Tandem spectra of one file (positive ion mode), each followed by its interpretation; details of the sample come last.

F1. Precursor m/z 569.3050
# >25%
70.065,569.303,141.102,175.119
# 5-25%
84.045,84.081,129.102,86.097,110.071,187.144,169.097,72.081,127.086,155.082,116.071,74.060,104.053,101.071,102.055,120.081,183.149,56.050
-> Ion C24H41N8O8+, likely [M+H]+ of C24H40N8O8; structure open. Class: Polypeptides. It comes off at 2.3 min.
Structure candidates for C24H40N8O8 [M+H]+, most likely first: CC(N)C(=O)N1CCCC1C(=O)N1CCCC1C(=O)NC(CCC(=O)O)C(=O)NC(CCCNC(=N)N)C(=O)O (in silico), p=17%; none of these, p=83%
Peak assignments: 56.050: C3H6N+; 70.065: C4H8N+; 72.081: C4H10N+; 74.060: C3H8NO+; 84.045: C4H6NO+; 84.081: C5H10N+; 86.097: C5H12N+; 101.071: C4H9N2O+; 102.055: C4H8NO2+; 110.071: C5H8N3+; 116.071: C5H10NO2+; 120.081: C8H10N+; 127.086: C6H11N2O+; 129.102: C6H13N2O+; 141.102: C7H13N2O+; 155.082: C7H11N2O2+; 169.097: C8H13N2O2+; 175.119: C6H15N4O2+; 183.149: C10H19N2O+; 187.144: C9H19N2O2+; 569.303: C24H41N8O8+ (precursor)

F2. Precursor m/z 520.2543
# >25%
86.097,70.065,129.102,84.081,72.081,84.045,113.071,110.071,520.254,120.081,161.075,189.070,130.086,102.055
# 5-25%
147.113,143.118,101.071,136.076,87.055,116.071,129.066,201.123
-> Ion C20H38N7O7S+, likely [M+H]+ of C20H37N7O7S; structure open. Class: Polypeptides. This scan alone may not settle the call. It comes off at 2.3 min.
Structure candidates for C20H37N7O7S [M+H]+, most likely first: CSCCC(NC(=O)CN)C(=O)NCC(=O)NC(CCC(N)=O)C(=O)NC(CCCCN)C(=O)O (in silico), p=19%; none of these, p=81%
Peak assignments: 70.065: C4H8N+; 72.081: C4H10N+; 84.045: C4H6NO+; 84.081: C5H10N+; 86.097: C5H12N+; 87.055: C3H7N2O+; 101.071: C4H9N2O+; 102.055: C4H8NO2+; 110.071: C5H8N3+; 113.071: C5H9N2O+; 116.071: C5H10NO2+; 120.081: C8H10N+; 129.066: C5H9N2O2+; 129.102: C6H13N2O+; 130.086: C6H12NO2+; 136.076: C8H10NO+; 143.118: C7H15N2O+; 147.113: C6H15N2O2+; 161.075: C6H13N2OS+; 201.123: C9H17N2O3+; 520.254: C20H38N7O7S+ (precursor)

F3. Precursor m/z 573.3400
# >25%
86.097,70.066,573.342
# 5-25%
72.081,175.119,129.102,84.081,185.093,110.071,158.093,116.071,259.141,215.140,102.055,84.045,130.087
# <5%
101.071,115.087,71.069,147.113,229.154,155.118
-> Fragments with one fitting formula: 130.087 C6H12NO2+, 129.102 C6H13N2O+, 116.071 C5H10NO2+, 110.071 C5H8N3+, 102.055 C4H8NO2+, 86.097 C5H12N+, 84.081 C5H10N+, 84.045 C4H6NO+, 72.081 C4H10N+, 70.066 C4H8N+. It comes off at 2.1 min.

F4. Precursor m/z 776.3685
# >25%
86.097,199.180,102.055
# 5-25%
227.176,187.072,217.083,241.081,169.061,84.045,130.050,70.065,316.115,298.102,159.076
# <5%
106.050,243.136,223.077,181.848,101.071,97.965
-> Fragments with one fitting formula: 159.076 C6H11N2O3+, 130.050 C5H8NO3+, 102.055 C4H8NO2+, 86.097 C5H12N+, 84.045 C4H6NO+, 70.065 C4H8N+. It comes off at 2.1 min.

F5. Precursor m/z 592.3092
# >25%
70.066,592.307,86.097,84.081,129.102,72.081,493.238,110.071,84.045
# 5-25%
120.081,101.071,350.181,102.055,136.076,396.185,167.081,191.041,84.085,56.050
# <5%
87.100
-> Ion C25H43N7NaO8+, likely [M+Na]+ of C25H43N7O8; structure open. Class: Polypeptides. This ion alone may not settle the call. It comes off at 2.2 min.
Peak assignments: 56.050: C3H6N+; 70.066: C4H8N+; 72.081: C4H10N+; 84.045: C4H6NO+; 84.081: C5H10N+; 86.097: C5H12N+; 101.071: C4H9N2O+; 102.055: C4H8NO2+; 110.071: C5H8N3+; 120.081: C8H10N+; 129.102: C6H13N2O+; 136.076: C8H10NO+; 167.081: C8H11N2O2+; 191.041: C4H7N4O5+; 493.238: C20H34N6NaO7+ (loss of C5H9NO); 592.307: C25H43N7NaO8+ (precursor)

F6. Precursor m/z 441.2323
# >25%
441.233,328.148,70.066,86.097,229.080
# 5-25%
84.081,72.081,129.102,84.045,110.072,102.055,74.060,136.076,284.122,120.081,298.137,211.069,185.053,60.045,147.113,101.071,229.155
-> Tentative composition C18H34N4NaO7+. It comes off at 2.2 min.
Peak assignments: 60.045: C2H6NO+; 70.066: C4H8N+; 72.081: C4H10N+; 74.060: C3H8NO+; 84.045: C4H6NO+; 84.081: C5H10N+; 86.097: C5H12N+; 101.071: C4H9N2O+; 102.055: C4H8NO2+; 110.072: C5H8N3+; 120.081: C8H10N+; 129.102: C6H13N2O+; 136.076: C8H10NO+; 147.113: C6H15N2O2+; 185.053: C5H10N2NaO4+; 211.069: C7H12N2NaO4+; 229.080: C7H14N2NaO5+; 229.155: C11H21N2O3+; 284.122: C10H19N3NaO5+ (loss of C8H15NO2); 298.137: C11H21N3NaO5+ (loss of C7H13NO2); 328.148: C12H23N3NaO6+ (loss of C6H11NO); 441.233: C18H34N4NaO7+ (precursor)

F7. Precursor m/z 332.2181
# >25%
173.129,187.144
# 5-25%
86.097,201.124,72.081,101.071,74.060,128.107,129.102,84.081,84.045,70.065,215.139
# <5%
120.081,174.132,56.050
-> Ion C15H30N3O5+, likely [M+H]+ of C15H29N3O5; structure open. It comes off at 2.0 min.
Structure candidates for C15H29N3O5 [M+H]+, most likely first: Thr-Val-Leu, CC(C)CC(NC(=O)C(NC(=O)C(N)C(C)O)C(C)C)C(=O)O, p=20%; Thr-Val-Ile, CCC(C)C(NC(=O)C(NC(=O)C(N)C(C)O)C(C)C)C(=O)O, p=14%; none of these, p=66%
Peak assignments: 70.065: C4H8N+; 72.081: C4H10N+; 74.060: C3H8NO+; 84.045: C4H6NO+; 84.081: C5H10N+; 86.097: C5H12N+; 101.071: C4H9N2O+; 120.081: C8H10N+; 128.107: C7H14NO+; 129.102: C6H13N2O+; 173.129: C8H17N2O2+ (loss of C7H13NO3); 187.144: C9H19N2O2+ (loss of C6H11NO3); 201.124: C9H17N2O3+ (loss of C6H13NO2); 215.139: C10H19N2O3+ (loss of C5H11NO2)

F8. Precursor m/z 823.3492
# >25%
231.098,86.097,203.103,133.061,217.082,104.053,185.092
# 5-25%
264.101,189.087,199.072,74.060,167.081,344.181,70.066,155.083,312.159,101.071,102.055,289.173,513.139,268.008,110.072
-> Ion C32H55N8O15S+, likely [M+H]+ of C32H54N8O15S; structure open. Class: Carboxylic acids and derivatives. It comes off at 2.2 min.
Peak assignments: 70.066: C4H8N+; 74.060: C3H8NO+; 86.097: C5H12N+; 101.071: C4H9N2O+; 102.055: C4H8NO2+; 104.053: C4H10NS+; 110.072: C5H8N3+; 133.061: C4H9N2O3+; 189.087: C7H13N2O4+; 203.103: C8H15N2O4+

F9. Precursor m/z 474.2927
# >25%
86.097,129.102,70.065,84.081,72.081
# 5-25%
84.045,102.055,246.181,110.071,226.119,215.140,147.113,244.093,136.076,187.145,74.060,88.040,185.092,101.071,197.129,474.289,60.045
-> Ion C21H40N5O7+, likely [M+H]+ of C21H39N5O7; structure open. It comes off at 2.2 min.
Structure candidates for C21H39N5O7 [M+H]+, most likely first: CC(C)CC(N)C(=O)NC(CC(=O)O)C(=O)NC(CCCCN)C(=O)NC(C(=O)O)C(C)C (in silico), p=5%; CC(C)CC(N)C(=O)NC(CC(=O)O)C(=O)NC(C(=O)NC(CCCCN)C(=O)O)C(C)C (in silico), p=5%; none of these, p=90%
Peak assignments: 60.045: C2H6NO+; 70.065: C4H8N+; 72.081: C4H10N+; 74.060: C3H8NO+; 84.045: C4H6NO+; 84.081: C5H10N+; 86.097: C5H12N+; 88.040: C3H6NO2+; 101.071: C4H9N2O+; 102.055: C4H8NO2+; 110.071: C5H8N3+; 129.102: C6H13N2O+; 136.076: C8H10NO+; 147.113: C6H15N2O2+; 185.092: C8H13N2O3+; 187.145: C9H19N2O2+; 197.129: C10H17N2O2+; 215.140: C10H19N2O3+; 226.119: C10H16N3O3+; 244.093: C9H14N3O5+; 246.181: C11H24N3O3+; 474.289: C21H40N5O7+ (precursor)

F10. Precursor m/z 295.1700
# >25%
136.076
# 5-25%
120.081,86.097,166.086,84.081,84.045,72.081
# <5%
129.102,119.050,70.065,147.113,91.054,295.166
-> Fragments with one fitting formula: 120.081 C8H10N+, 86.097 C5H12N+, 84.081 C5H10N+, 84.045 C4H6NO+, 72.081 C4H10N+. It comes off at 1.8 min.

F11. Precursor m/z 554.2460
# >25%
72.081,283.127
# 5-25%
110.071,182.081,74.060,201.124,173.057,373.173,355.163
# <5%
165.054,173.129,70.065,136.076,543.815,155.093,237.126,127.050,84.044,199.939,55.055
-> Fragments with one fitting formula: 110.071 C5H8N3+, 74.060 C3H8NO+, 72.081 C4H10N+. It comes off at 1.8 min.

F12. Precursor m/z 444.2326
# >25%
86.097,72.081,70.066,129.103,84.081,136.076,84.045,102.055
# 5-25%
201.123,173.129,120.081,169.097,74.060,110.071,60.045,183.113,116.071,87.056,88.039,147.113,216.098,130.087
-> Tentative composition C20H34N3O8+. This ion alone may not settle the call. It comes off at 2.0 min.
Peak assignments: 60.045: C2H6NO+; 70.066: C4H8N+; 72.081: C4H10N+; 74.060: C3H8NO+; 84.045: C4H6NO+; 84.081: C5H10N+; 86.097: C5H12N+; 87.056: C3H7N2O+; 88.039: C3H6NO2+; 102.055: C4H8NO2+; 110.071: C5H8N3+; 116.071: C5H10NO2+; 120.081: C8H10N+; 129.103: C6H13N2O+; 130.087: C6H12NO2+; 136.076: C8H10NO+; 147.113: C6H15N2O2+; 169.097: C8H13N2O2+; 173.129: C8H17N2O2+; 183.113: C9H15N2O2+; 201.123: C9H17N2O3+; 216.098: C8H14N3O4+

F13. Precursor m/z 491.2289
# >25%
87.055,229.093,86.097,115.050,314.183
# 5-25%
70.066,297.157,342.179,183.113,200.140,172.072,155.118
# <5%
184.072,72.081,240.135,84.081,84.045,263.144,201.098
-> Tentative composition C19H35N6O7S+. It comes off at 1.9 min.
Peak assignments: 70.066: C4H8N+; 72.081: C4H10N+; 86.097: C5H12N+; 87.055: C3H7N2O+; 115.050: C4H7N2O2+; 155.118: C8H15N2O+; 172.072: C6H10N3O3+; 183.113: C9H15N2O2+; 184.072: C7H10N3O3+; 200.140: C9H18N3O2+; 229.093: C8H13N4O4+; 240.135: C11H18N3O3+; 297.157: C13H21N4O4+ (loss of C6H14N2O3S); 314.183: C13H24N5O4+ (loss of C6H11NO3S)

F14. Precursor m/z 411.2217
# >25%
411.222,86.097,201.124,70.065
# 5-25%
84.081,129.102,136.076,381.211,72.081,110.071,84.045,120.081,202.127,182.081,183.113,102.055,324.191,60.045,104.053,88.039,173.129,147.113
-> Tentative composition C19H31N4O6+. Possibly formed in the source. It comes off at 2.3 min.
Peak assignments: 60.045: C2H6NO+; 70.065: C4H8N+; 72.081: C4H10N+; 84.045: C4H6NO+; 84.081: C5H10N+; 86.097: C5H12N+; 88.039: C3H6NO2+; 102.055: C4H8NO2+; 110.071: C5H8N3+; 120.081: C8H10N+; 129.102: C6H13N2O+; 136.076: C8H10NO+; 147.113: C6H15N2O2+; 173.129: C8H17N2O2+; 182.081: C9H12NO3+; 183.113: C9H15N2O2+; 201.124: C9H17N2O3+; 324.191: C16H26N3O4+ (loss of C3H5NO2); 411.222: C19H31N4O6+ (precursor)

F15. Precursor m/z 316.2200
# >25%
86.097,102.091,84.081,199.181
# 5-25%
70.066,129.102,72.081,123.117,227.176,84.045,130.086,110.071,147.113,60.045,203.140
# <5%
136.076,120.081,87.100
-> Fragments with one fitting formula: 147.113 C6H15N2O2+, 102.091 C5H12NO+, 86.097 C5H12N+, 84.081 C5H10N+, 84.045 C4H6NO+, 72.081 C4H10N+, 70.066 C4H8N+, 60.045 C2H6NO+. It comes off at 2.0 min.

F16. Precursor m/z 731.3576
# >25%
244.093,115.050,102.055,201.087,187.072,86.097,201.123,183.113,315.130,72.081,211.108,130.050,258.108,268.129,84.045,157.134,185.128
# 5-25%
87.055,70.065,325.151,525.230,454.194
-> Ion C30H51N8O13+, likely [M+H]+ of C30H50N8O13; structure open. Class: Polypeptides. It comes off at 2.3 min.
Peak assignments: 70.065: C4H8N+; 72.081: C4H10N+; 84.045: C4H6NO+; 86.097: C5H12N+; 87.055: C3H7N2O+; 102.055: C4H8NO2+; 115.050: C4H7N2O2+; 130.050: C5H8NO3+; 157.134: C8H17N2O+; 183.113: C9H15N2O2+; 185.128: C9H17N2O2+; 187.072: C7H11N2O4+; 201.087: C8H13N2O4+; 201.123: C9H17N2O3+; 211.108: C10H15N2O3+; 244.093: C9H14N3O5+; 258.108: C10H16N3O5+; 268.129: C12H18N3O4+

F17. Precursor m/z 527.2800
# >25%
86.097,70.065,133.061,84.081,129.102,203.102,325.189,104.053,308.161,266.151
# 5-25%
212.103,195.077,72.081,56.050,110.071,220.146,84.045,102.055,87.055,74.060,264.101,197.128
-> Tentative composition C23H39N6O8+. This scan alone may not settle the call. It comes off at 2.0 min.
Peak assignments: 56.050: C3H6N+; 70.065: C4H8N+; 72.081: C4H10N+; 74.060: C3H8NO+; 84.045: C4H6NO+; 84.081: C5H10N+; 86.097: C5H12N+; 87.055: C3H7N2O+; 102.055: C4H8NO2+; 110.071: C5H8N3+; 129.102: C6H13N2O+; 133.061: C4H9N2O3+; 195.077: C9H11N2O3+; 197.128: C10H17N2O2+; 212.103: C9H14N3O3+; 266.151: C13H20N3O3+; 308.161: C15H22N3O4+; 325.189: C17H27NO5+•

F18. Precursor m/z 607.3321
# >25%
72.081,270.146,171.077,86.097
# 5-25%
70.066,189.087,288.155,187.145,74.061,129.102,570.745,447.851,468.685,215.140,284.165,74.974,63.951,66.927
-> Ion C25H47N6O11+, likely [M+H]+ of C25H46N6O11; structure open. It comes off at 1.8 min.
Peak assignments: 70.066: C4H8N+; 72.081: C4H10N+; 74.061: C3H8NO+; 86.097: C5H12N+; 129.102: C6H13N2O+; 171.077: C7H11N2O3+; 187.145: C9H19N2O2+; 189.087: C7H13N2O4+; 215.140: C10H19N2O3+; 270.146: C12H20N3O4+; 284.165: C18H22NO2+; 288.155: C12H22N3O5+

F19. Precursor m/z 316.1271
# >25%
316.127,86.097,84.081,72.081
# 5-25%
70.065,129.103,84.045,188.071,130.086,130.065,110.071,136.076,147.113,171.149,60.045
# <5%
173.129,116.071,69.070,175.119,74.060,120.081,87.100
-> Fragments with one fitting formula: 173.129 C8H17N2O2+, 147.113 C6H15N2O2+, 130.065 C9H8N+, 129.103 C6H13N2O+, 110.071 C5H8N3+, 86.097 C5H12N+, 84.081 C5H10N+, 84.045 C4H6NO+, 72.081 C4H10N+, 70.065 C4H8N+, 60.045 C2H6NO+. It comes off at 1.9 min.

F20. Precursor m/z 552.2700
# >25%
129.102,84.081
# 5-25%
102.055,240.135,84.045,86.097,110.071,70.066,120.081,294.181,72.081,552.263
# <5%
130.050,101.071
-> Fragments with one fitting formula: 129.102 C6H13N2O+, 120.081 C8H10N+, 102.055 C4H8NO2+, 86.097 C5H12N+, 84.081 C5H10N+, 84.045 C4H6NO+, 72.081 C4H10N+, 70.066 C4H8N+. Formula candidates: C30H38N3O7+ (97% of fragment height). It comes off at 2.1 min.

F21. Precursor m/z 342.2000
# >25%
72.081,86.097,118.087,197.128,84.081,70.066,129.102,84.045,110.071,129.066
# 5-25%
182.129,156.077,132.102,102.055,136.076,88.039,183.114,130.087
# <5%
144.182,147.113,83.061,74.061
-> Tentative composition C14H29N3NaO5+. This ion alone may not settle the call. It comes off at 1.8 min.
Peak assignments: 70.066: C4H8N+; 72.081: C4H10N+; 74.061: C3H8NO+; 83.061: C4H7N2+; 84.045: C4H6NO+; 84.081: C5H10N+; 86.097: C5H12N+; 88.039: C3H6NO2+; 102.055: C4H8NO2+; 110.071: C5H8N3+; 118.087: C5H12NO2+; 129.066: C5H9N2O2+; 129.102: C6H13N2O+; 130.087: C6H12NO2+; 132.102: C6H14NO2+; 136.076: C8H10NO+; 147.113: C6H15N2O2+ (loss of C8H14NNaO3); 156.077: C6H10N3O2+ (loss of C8H19NaO3); 182.129: C9H16N3O+ (loss of C5H13NaO4); 197.128: C10H17N2O2+ (loss of C4H12NNaO3)

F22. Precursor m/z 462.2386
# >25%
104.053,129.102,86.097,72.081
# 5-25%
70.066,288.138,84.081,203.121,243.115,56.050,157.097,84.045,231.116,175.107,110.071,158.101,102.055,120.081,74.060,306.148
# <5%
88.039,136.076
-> Tentative composition C19H36N5O6S+. It comes off at 2.2 min.
Peak assignments: 56.050: C3H6N+; 70.066: C4H8N+; 72.081: C4H10N+; 74.060: C3H8NO+; 84.045: C4H6NO+; 84.081: C5H10N+; 86.097: C5H12N+; 88.039: C3H6NO2+; 102.055: C4H8NO2+; 104.053: C4H10NS+; 110.071: C5H8N3+; 120.081: C8H10N+; 129.102: C6H13N2O+; 136.076: C8H10NO+; 157.097: C7H13N2O2+; 175.107: C7H15N2O3+; 203.121: C9H19N2OS+; 243.115: C9H17N5OS+•; 288.138: C12H22N3O3S+ (loss of C7H14N2O3); 306.148: C12H24N3O4S+ (loss of C7H12N2O2)

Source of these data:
Organism: Mus musculus
Instrument: Q Exactive
Method: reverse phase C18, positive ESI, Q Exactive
Extract: methanol-water (1:1)
Material: ileum
Project: ABX 3D Mouse Plates 1-16
Keywords: 3DMouse
